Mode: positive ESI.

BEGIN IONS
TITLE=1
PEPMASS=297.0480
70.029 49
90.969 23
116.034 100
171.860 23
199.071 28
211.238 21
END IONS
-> Mass differences fit H3PO4 to 199.071. Small ions: 116.034 C4H6NO3+, 70.029 C3H4NO+. No formula scored well. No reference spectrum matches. Retention time: 14.6 min. Energy setting: 50.

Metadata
Organism or sample type: Escherichia coli
Mass spectrometer: Thermo Orbitrap Exploris 240
Sample: time: 2 h; material: culture supernatant; strain: clinical isolate; dose: 4x MIC
Study: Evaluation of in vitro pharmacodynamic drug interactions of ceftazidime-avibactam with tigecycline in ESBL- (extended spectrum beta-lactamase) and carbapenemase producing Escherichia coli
